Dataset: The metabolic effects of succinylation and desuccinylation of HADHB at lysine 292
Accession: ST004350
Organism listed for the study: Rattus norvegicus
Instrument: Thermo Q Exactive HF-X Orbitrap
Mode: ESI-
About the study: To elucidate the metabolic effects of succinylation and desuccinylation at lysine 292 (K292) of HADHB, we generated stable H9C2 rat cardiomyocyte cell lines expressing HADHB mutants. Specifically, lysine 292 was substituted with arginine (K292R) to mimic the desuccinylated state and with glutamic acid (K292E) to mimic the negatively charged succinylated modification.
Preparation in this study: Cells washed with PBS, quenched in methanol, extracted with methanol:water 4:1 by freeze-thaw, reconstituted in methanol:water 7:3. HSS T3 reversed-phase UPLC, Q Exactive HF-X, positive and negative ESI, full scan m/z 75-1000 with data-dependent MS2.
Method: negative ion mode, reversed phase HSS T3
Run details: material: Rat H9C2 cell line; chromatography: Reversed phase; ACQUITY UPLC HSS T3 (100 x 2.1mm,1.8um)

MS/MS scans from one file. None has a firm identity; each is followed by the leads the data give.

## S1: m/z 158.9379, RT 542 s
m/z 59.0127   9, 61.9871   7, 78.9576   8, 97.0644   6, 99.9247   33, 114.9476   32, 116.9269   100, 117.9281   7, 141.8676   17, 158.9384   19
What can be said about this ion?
Likely iron adduct ion: FeC3H3O4-.

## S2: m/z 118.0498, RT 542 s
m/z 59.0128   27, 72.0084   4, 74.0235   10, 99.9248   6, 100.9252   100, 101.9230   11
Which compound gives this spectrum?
Likely formula C4H9NO3 ([M-H]-, ion C4H8NO3-).

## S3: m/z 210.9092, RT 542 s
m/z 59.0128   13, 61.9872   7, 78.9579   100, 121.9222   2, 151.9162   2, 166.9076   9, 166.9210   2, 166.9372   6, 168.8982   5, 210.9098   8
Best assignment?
Reads as inorganic or metal-containing ion.

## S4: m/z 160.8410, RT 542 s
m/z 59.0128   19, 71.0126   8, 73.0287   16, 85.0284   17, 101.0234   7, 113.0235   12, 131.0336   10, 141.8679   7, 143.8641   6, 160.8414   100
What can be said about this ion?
Not annotated.

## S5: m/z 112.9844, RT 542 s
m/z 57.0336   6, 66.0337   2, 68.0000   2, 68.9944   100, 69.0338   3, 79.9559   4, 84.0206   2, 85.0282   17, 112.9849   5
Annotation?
Losses from the precursor: CO2 to 68.9944.

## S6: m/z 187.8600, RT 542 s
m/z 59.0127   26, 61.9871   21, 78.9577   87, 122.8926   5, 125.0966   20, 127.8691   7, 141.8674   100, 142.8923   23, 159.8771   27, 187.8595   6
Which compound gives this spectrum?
Reads as inorganic or metal-containing ion.

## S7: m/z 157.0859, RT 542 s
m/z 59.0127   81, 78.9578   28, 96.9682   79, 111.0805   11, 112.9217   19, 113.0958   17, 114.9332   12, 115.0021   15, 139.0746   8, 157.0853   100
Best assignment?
The ion is C8H13O3-.

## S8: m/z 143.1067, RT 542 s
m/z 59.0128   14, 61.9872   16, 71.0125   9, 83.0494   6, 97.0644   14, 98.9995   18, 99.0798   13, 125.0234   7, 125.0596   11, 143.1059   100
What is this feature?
The ion is C8H15O2-.
Peak assignments: 143.1059 precursor | 99.0798 C6H11O- | 97.0644 C6H9O- | 83.0494 C5H7O- | 71.0125 C3H3O2- | 59.0128 C2H3O2-
